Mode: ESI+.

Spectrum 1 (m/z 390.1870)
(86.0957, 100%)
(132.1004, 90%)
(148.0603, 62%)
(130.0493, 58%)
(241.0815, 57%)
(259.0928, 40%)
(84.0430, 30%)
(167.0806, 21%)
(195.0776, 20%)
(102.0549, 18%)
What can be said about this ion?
[M+H]+ of C16H27N3O8; a weak lead is Glu-Glu-Ile, CCC(C)C(NC(=O)C(CCC(=O)O)NC(=O)C(N)CCC(=O)O)C(=O)O or something close to it. Likely class: Polypeptides. Elutes at 26 s.
Ranked candidates for C16H27N3O8 [M+H]+: Glu-Glu-Ile, CCC(C)C(NC(=O)C(CCC(=O)O)NC(=O)C(N)CCC(=O)O)C(=O)O 0.13; Glu-Glu-Leu, CC(C)CC(NC(=O)C(CCC(=O)O)NC(=O)C(N)CCC(=O)O)C(=O)O 0.09; something else 0.78
Assigned peaks: 84.0430 C4H6NO+; 86.0957 C5H12N+; 102.0549 C4H8NO2+; 130.0493 C5H8NO3+; 132.1004 C6H14NO2+; 148.0603 C5H10NO4+; 167.0806 C8H11N2O2+; 195.0776 C12H9N3+•; 241.0815 C10H13N2O5+; 259.0928 C10H15N2O6+

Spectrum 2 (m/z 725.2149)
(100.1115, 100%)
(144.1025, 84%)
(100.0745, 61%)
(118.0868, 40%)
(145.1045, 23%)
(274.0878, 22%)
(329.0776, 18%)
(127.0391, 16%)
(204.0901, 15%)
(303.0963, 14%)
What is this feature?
Fragments with one fitting formula: 144.1025 C7H14NO2+, 118.0868 C5H12NO2+, 100.1115 C6H14N+. Formula: undetermined. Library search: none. Elutes at 99 s.

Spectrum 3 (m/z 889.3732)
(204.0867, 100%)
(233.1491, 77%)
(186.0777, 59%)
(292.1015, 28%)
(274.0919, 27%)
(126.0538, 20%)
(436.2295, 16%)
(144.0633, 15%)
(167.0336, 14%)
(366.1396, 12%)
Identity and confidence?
Best ion formula, uncertain: C35H61N4O22+. Elutes at 63 s.
Assigned peaks: 126.0538 C6H8NO2+; 186.0777 C11H10N2O+•; 204.0867 C8H14NO5+; 233.1491 C10H21N2O4+; 274.0919 C11H16NO7+; 292.1015 C11H18NO8+; 366.1396 C14H24NO10+

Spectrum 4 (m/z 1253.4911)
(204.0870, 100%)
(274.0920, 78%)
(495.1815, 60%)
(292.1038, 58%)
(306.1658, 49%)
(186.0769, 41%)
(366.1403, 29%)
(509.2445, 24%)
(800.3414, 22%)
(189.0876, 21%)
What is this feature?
Formula: undetermined. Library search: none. Elutes at 43 s.

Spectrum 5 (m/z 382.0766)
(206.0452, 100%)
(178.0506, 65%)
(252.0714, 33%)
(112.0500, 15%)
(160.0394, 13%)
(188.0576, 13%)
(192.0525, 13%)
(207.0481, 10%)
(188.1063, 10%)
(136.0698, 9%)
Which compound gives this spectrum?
Best ion formula, uncertain: C16H16NO10+. Elutes at 57 s.
Assigned peaks: 160.0394 C9H6NO2+; 178.0506 C9H8NO3+; 188.1063 C12H14NO+; 206.0452 C10H8NO4+

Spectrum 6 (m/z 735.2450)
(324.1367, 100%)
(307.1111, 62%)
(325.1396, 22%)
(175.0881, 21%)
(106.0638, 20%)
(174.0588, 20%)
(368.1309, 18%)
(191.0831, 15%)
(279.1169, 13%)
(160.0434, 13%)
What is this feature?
Best ion formula, uncertain: C32H43N6O10S2+. Likely class: Carboxylic acids and derivatives. Elutes at 75 s.
Ranked candidates for C16H21N3O5S [2M+H]+: CC1(C)SC(C(NC(=O)C(N)c2ccccc2)C(=O)O)NC1C(=O)O 0.30; something else 0.70
Assigned peaks: 106.0638 C7H8N+; 160.0434 C6H10NO2S+; 174.0588 C7H12NO2S+

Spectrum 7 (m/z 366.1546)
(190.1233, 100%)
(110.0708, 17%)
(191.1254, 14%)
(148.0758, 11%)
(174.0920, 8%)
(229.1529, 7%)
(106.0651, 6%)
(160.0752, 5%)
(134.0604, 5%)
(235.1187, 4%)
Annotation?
Best ion formula, uncertain: C18H24NO7+. Elutes at 103 s.
Ranked candidates for C18H23NO7 [M+H]+: CC(C)CC1=CC2C(OC(=O)C3OC(O)(CO)C(O)C3O)=CN=C2C=C1 0.11; something else 0.89
Assigned peaks: 106.0651 C7H8N+; 134.0604 C8H8NO+; 148.0758 C9H10NO+; 160.0752 C10H10NO+; 174.0920 C11H12NO+; 190.1233 C12H16NO+; 235.1187 C10H19O6+

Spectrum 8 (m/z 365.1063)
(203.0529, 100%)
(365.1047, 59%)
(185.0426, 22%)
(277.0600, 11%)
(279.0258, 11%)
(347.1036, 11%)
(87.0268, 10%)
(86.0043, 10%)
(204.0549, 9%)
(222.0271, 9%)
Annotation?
Best ion formula, uncertain: C12H22NaO11+. Likely class: Organooxygen compounds. Elutes at 16 s.
Assigned peaks: 185.0426 C6H10NaO5+; 203.0529 C6H12NaO6+; 365.1047 C12H22NaO11+ precursor

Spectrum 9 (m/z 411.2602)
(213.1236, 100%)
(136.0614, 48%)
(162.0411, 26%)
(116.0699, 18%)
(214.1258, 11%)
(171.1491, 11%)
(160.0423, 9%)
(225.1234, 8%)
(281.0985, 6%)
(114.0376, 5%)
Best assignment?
[M+H]+ of C20H34N4O5; a weak lead is CC(C)C(N)C(=O)NC(C(=O)N1CCCC1C(=O)N1CCCC1C(=O)O)C(C)C or something close to it. Likely class: Polypeptides. Elutes at 102 s.
Ranked candidates for C20H34N4O5 [M+H]+: CC(C)C(N)C(=O)NC(C(=O)N1CCCC1C(=O)N1CCCC1C(=O)O)C(C)C 0.62; something else 0.38
Assigned peaks: 116.0699 C5H10NO2+; 162.0411 C8H6N2O2+•; 171.1491 C9H19N2O+; 213.1236 C10H17N2O3+; 225.1234 C11H17N2O3+

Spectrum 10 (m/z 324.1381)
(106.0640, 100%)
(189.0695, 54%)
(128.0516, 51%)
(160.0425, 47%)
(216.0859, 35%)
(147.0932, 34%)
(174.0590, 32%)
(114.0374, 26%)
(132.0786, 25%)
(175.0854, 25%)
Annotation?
Likely CC1(C)SC(CNC(=O)C(N)c2ccccc2)NC1C(=O)O (C15H21N3O3S, [M+H]+). Elutes at 76 s.
Ranked candidates for C15H21N3O3S [M+H]+: CC1(C)SC(CNC(=O)C(N)c2ccccc2)NC1C(=O)O 0.76; something else 0.24
Assigned peaks: 106.0640 C7H8N+ from *C(N)c1ccccc1; 114.0374 C5H8NS+; 128.0516 C6H10NS+; 160.0425 C6H10NO2S+ from *C1NC(C(=O)O)C(C)(C)S1; 174.0590 C7H12NO2S+ from *CC1NC(C(=O)O)C(C)(C)S1; 175.0854 C10H11N2O+; 189.0695 C7H13N2O2S+ from *NCC1NC(C(=O)O)C(C)(C)S1

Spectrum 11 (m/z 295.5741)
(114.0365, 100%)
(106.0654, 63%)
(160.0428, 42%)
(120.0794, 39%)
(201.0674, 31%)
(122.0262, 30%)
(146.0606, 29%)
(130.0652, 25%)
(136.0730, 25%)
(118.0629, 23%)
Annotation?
Formula: undetermined. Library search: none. Elutes at 100 s.

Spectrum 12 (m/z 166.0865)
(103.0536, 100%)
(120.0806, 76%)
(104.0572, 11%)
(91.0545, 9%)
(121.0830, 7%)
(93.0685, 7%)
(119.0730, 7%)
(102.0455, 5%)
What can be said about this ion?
[M+H]+ of C9H11NO2; a weak lead is Phenylalanine, NC(Cc1ccccc1)C(=O)O or something close to it. Elutes at 30 s.
Ranked candidates for C9H11NO2 [M+H]+: Phenylalanine, NC(Cc1ccccc1)C(=O)O 0.35; something else 0.65
Assigned peaks: 91.0545 C7H7+ loss of C2H5NO2; 93.0685 C7H9+ loss of C2H3NO2; 103.0536 C8H7+ loss of CH5NO2; 120.0806 C8H10N+ loss of CH2O2

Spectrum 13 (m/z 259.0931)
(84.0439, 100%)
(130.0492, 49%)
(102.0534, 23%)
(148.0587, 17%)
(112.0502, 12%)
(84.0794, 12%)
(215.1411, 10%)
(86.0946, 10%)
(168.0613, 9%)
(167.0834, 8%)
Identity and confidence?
Best ion formula, uncertain: C10H15N2O6+. Likely class: Carboxylic acids and derivatives. Elutes at 25 s.
Ranked candidates: O=C(O)CCC1N=C(O)C(CCC(=O)O)N=C1O as [M+H]+ 0.10; PyroGlu-Glu, O=C(O)CCC(NC(=O)C1CCC(=O)N1)C(=O)O as [M+H]+ 0.04; .gamma.-Glutamyl-L-glutamic Acid, NC(CCC(=O)NC(CCC(=O)O)C(=O)O)C(=O)O as [M+H-H2O]+ 0.04; something else 0.82
Assigned peaks: 84.0439 C4H6NO+; 84.0794 C5H10N+; 130.0492 C5H8NO3+

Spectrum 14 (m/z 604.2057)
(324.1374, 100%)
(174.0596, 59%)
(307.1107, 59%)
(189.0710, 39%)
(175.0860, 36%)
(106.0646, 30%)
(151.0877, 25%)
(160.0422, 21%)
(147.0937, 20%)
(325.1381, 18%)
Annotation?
Fragments with one fitting formula: 106.0646 C7H8N+. Formula: undetermined. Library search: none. Elutes at 85 s.

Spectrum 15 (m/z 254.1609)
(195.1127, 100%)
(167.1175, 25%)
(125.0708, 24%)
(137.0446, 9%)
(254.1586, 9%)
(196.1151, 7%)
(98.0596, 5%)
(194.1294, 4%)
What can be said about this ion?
[M+H]+ of C11H19N5O2; a weak lead is Verpacamide A, NC(N)=NCCCC1NC(=O)C2CCCN2C1=O or something close to it. Likely class: Carboxylic acids and derivatives. Elutes at 29 s.
Ranked candidates for C11H19N5O2 [M+H]+: Verpacamide A, NC(N)=NCCCC1NC(=O)C2CCCN2C1=O 0.65; something else 0.35
Assigned peaks: 98.0596 C5H8NO+; 125.0708 C6H9N2O+; 137.0446 C5H5N4O+; 167.1175 C9H15N2O+ loss of C2H5N3O; 194.1294 C10H16N3O+ loss of CH4N2O; 195.1127 C10H15N2O2+ loss of CH5N3; 254.1586 C11H20N5O2+ precursor

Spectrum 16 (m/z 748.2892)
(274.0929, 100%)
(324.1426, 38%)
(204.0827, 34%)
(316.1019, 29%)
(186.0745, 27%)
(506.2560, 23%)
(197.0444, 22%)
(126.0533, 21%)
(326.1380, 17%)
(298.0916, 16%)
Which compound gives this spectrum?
Formula: undetermined. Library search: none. Elutes at 80 s.

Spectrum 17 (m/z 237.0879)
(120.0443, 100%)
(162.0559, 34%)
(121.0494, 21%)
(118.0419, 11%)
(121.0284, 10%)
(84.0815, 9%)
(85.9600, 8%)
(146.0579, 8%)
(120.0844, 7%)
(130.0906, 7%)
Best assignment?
[M+H]+ of C11H12N2O4; best candidate, uncertain: 2-[(4-acetamidobenzoyl)amino]acetic acid, CC(=O)Nc1ccc(C(=O)NCC(=O)O)cc1. This scan alone may not settle the call. Elutes at 87 s.
Ranked candidates for C11H12N2O4 [M+H]+: 2-[(4-acetamidobenzoyl)amino]acetic acid, CC(=O)Nc1ccc(C(=O)NCC(=O)O)cc1 0.59; something else 0.41
Assigned peaks: 84.0815 C5H10N+; 118.0419 C8H6O+•; 120.0443 C7H6NO+; 121.0284 C7H5O2+

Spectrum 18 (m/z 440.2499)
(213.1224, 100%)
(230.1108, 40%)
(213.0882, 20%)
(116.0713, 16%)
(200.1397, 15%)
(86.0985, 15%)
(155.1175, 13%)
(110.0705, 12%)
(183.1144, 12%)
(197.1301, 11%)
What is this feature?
Fragments with one fitting formula: 116.0713 C5H10NO2+, 110.0705 C5H8N3+. Formula: undetermined. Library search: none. Elutes at 64 s.

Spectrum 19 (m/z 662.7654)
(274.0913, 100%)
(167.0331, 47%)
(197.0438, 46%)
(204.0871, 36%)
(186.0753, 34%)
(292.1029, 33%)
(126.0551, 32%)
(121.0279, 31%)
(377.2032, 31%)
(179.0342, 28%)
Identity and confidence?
Formula: undetermined. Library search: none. Elutes at 34 s.

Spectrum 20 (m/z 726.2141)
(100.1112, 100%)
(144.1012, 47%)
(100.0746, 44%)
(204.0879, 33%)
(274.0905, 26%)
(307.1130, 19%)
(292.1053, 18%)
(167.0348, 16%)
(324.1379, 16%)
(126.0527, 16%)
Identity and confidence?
Fragments with one fitting formula: 100.1112 C6H14N+. Formula: undetermined. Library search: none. Elutes at 97 s.

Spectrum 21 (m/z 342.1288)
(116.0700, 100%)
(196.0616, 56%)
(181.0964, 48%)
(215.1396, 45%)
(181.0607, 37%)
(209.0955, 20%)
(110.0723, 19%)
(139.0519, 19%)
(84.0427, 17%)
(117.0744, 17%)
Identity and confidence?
Likely formula C14H19N3O7 ([M+H]+, ion C14H20N3O7+). This scan alone may not settle the call. Elutes at 40 s.
Ranked candidates: O=C(O)CC(NC(=O)C1CCC(=O)N1)C(=O)N1CCCC1C(=O)O as [M+H]+ (in silico) 0.10; Glu-Asp-Pro, NC(CCC(=O)O)C(=O)NC(CC(=O)O)C(=O)N1CCCC1C(=O)O as [M+H-H2O]+ 0.03; something else 0.87
Assigned peaks: 116.0700 C5H10NO2+; 181.0607 C8H9N2O3+; 181.0964 C9H13N2O2+; 196.0616 C12H8N2O+•; 209.0955 C13H11N3+•

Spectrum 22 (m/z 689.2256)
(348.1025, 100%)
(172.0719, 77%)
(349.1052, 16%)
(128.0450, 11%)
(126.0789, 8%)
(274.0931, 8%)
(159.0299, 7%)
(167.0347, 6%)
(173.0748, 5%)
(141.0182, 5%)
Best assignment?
Best ion formula, uncertain: C25H41N2O20+. This scan alone may not settle the call. Elutes at 46 s.
Assigned peaks: 141.0182 C6H5O4+; 167.0347 C8H7O4+; 274.0931 C11H16NO7+; 348.1025 C24H14NO2+

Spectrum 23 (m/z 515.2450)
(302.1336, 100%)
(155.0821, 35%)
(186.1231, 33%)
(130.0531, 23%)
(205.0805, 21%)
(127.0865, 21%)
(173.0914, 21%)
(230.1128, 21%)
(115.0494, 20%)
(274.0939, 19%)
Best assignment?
Likely formula C21H34N6O9 ([M+H]+, ion C21H35N6O9+). This scan alone may not settle the call. Elutes at 56 s.
Ranked candidates for C21H34N6O9 [M+H]+: CC(C)C(NC(=O)C(N)CC(N)=O)C(=O)N1CCCC1C(=O)NCC(=O)NC(CCC(=O)O)C(=O)O (in silico) 0.19; something else 0.81
Assigned peaks: 115.0494 C4H7N2O2+; 127.0865 C6H11N2O+; 130.0531 C8H6N2+•; 155.0821 C7H11N2O2+; 173.0914 C7H13N2O3+; 186.1231 C8H16N3O2+; 205.0805 C7H13N2O5+; 230.1128 C9H16N3O4+; 274.0939 C12H12N5O3+; 302.1336 C12H20N3O6+

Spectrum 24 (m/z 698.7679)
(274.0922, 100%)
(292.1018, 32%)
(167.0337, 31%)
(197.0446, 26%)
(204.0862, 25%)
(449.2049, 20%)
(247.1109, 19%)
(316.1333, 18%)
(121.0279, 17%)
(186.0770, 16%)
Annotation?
Formula: undetermined. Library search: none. Elutes at 102 s.

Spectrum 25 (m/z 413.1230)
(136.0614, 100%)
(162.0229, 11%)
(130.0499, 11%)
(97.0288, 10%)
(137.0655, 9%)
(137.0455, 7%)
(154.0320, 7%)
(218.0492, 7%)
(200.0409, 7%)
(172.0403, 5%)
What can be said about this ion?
Likely formula C15H20N6O6S ([M+H]+, ion C15H21N6O6S+). Likely class: 5'-deoxyribonucleosides. This scan alone may not settle the call. Elutes at 41 s.
Ranked candidates for C15H20N6O6S [M+H]+: CC(=O)NC(CSCC1OC(n2cnc3c(N)ncnc32)C(O)C1O)C(=O)O (in silico) 0.16; something else 0.84
Assigned peaks: 97.0288 C5H5O2+; 130.0499 C5H8NO3+; 136.0614 C5H6N5+; 137.0455 C5H5N4O+; 154.0320 C7H8NOS+; 200.0409 C5H6N5O4+

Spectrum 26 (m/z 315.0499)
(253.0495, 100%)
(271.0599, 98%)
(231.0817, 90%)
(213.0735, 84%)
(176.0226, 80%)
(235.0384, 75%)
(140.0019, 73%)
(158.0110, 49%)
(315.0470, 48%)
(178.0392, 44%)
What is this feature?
Best ion formula, uncertain: C16H11O7+. This scan alone may not settle the call. Some main peaks are unassigned, so the spectrum may be mixed. Elutes at 24 s.

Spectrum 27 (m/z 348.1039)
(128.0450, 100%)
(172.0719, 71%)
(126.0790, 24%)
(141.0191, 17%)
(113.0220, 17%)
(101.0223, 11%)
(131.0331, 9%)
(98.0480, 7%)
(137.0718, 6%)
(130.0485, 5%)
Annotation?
Likely Cc1ncc([N+](=O)[O-])n1CCOC1OC(C(=O)O)C(O)C(O)C1O or a close isomer (C12H17N3O9, [M+H]+). Likely class: Organooxygen compounds. Elutes at 25 s.
Ranked candidates for C12H17N3O9 [M+H]+: Cc1ncc([N+](=O)[O-])n1CCOC1OC(C(=O)O)C(O)C(O)C1O 0.76; something else 0.24
Assigned peaks: 101.0223 C4H5O3+; 128.0450 C4H6N3O2+; 131.0331 C5H7O4+; 137.0718 C7H9N2O+; 141.0191 C6H5O4+; 172.0719 C6H10N3O3+

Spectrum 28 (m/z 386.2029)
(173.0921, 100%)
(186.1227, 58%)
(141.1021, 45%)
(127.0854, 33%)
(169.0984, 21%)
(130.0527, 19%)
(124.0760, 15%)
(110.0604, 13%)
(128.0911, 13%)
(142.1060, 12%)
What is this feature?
Likely formula C16H27N5O6 ([M+H]+, ion C16H28N5O6+). This scan alone may not settle the call. Elutes at 37 s.
Ranked candidates for C16H27N5O6 [M+H]+: CC(C)C(NC(=O)C(N)CC(N)=O)C(=O)N1CCCC1C(=O)NCC(=O)O (in silico) 0.17; something else 0.83
Assigned peaks: 110.0604 C6H8NO+; 124.0760 C7H10NO+; 127.0854 C6H11N2O+; 130.0527 C8H6N2+•; 141.1021 C7H13N2O+; 173.0921 C7H13N2O3+; 186.1227 C8H16N3O2+

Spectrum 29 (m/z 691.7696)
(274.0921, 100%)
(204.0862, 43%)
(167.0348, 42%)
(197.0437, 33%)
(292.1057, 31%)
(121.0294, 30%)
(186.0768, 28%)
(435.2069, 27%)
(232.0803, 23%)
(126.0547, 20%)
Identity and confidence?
Formula: undetermined. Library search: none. Elutes at 50 s.

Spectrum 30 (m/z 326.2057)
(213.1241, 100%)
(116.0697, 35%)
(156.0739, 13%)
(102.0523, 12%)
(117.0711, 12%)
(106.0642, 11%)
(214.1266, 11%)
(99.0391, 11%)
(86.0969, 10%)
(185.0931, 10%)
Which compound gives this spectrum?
Best ion formula, uncertain: C16H28N3O4+. This scan alone may not settle the call. Elutes at 55 s.
Ranked candidates for C16H27N3O4 [M+H]+: Ile-Pro-Pro, CCC(C)C(N)C(=O)N1CCCC1C(=O)N1CCCC1C(=O)O 0.24; Leu-Pro-Pro, CC(C)CC(N)C(=O)N1CCCC1C(=O)N1CCCC1C(=O)O 0.04; something else 0.72
Assigned peaks: 86.0969 C5H12N+; 106.0642 C7H8N+; 116.0697 C5H10NO2+; 213.1241 C10H17N2O3+

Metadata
Source: Mus musculus
MS platform: impact
Material: feces
Genotype: ApoE knockout
Project: ApoE-Knockout Mice Hypoxia Antibiotics
Tags: Fecal, Mouse, Hypoxia
